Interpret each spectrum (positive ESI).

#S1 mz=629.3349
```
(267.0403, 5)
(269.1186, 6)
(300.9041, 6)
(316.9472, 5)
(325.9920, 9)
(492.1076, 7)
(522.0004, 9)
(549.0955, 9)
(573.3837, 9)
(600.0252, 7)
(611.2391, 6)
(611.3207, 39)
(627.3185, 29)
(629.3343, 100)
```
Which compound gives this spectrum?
Mass differences fit H2O to 611.3207. Retention time: 2.9 min.

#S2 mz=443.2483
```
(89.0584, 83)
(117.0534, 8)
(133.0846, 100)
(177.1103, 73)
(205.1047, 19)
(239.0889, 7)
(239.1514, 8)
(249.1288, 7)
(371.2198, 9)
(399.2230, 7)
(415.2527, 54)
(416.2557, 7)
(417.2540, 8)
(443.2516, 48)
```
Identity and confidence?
Ion formula probably C19H39O11+. A better scan would help confirm this. Retention time: 2.9 min.

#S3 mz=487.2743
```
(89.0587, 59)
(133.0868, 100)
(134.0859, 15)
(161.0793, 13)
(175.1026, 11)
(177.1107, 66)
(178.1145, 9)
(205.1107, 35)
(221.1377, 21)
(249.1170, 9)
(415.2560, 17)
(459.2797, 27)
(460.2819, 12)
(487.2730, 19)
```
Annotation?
Ion formula probably C21H43O12+. Retention time: 3.0 min.

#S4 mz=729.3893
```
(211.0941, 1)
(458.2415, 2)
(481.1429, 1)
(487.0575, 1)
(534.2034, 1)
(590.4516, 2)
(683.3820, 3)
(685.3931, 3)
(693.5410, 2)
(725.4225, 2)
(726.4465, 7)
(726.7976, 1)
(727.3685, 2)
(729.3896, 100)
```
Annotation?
Ion formula probably C31H62NaO17+. This ion alone may not settle the call. Retention time: 3.3 min.

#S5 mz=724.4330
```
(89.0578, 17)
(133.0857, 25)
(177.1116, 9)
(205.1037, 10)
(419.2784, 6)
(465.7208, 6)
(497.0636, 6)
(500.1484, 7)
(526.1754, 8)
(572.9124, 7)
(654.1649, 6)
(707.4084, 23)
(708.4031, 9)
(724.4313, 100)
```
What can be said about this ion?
Ion formula probably C31H66NO17+. A better scan would help confirm this. Retention time: 3.3 min.

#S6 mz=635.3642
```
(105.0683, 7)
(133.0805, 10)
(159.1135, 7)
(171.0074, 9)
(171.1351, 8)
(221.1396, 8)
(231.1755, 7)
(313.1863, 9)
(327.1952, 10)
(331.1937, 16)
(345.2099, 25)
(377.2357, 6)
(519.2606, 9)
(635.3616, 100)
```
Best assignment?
Unknown. Retention time: 5.4 min.

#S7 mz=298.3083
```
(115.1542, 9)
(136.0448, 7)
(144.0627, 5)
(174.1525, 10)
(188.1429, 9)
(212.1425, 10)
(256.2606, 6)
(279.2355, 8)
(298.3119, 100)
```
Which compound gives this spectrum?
Ion formula probably C19H40NO+. A better scan would help confirm this. Retention time: 8.6 min.

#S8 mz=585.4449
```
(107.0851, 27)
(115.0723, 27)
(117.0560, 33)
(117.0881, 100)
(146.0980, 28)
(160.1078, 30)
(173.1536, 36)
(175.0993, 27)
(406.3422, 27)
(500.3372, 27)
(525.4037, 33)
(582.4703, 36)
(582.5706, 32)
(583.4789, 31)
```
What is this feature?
Low-mass fragments fit 173.1536 C10H21O2+, 107.0851 C8H11+. Retention time: 8.7 min.

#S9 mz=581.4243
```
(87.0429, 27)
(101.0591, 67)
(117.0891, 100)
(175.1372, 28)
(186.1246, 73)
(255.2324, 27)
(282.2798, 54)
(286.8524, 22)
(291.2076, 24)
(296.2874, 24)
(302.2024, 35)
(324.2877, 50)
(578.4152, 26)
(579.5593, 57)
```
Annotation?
Low-mass fragments fit 87.0429 C4H7O2+. Retention time: 9.0 min.

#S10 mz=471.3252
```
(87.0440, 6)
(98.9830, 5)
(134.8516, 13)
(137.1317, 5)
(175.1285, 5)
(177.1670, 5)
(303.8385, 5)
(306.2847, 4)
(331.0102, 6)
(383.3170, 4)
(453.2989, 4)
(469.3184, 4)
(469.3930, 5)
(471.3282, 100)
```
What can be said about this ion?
Low-mass fragments fit 137.1317 C10H17+, 87.0440 C4H7O2+. Retention time: 9.6 min.

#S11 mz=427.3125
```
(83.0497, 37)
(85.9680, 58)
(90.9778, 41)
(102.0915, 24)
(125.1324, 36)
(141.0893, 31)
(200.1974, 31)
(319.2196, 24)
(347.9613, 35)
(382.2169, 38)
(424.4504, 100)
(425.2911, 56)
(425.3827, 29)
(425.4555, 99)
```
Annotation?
Low-mass fragments fit 125.1324 C9H17+, 102.0915 C5H12NO+, 83.0497 C5H7O+. Retention time: 9.9 min.

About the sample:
Source: Homo sapiens
MS platform: maXis
Study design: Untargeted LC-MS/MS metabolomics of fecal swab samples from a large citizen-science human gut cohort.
Material: feces
Clinical group: healthy
Extract: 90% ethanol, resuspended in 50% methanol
Study: AmericanGut3K dataset
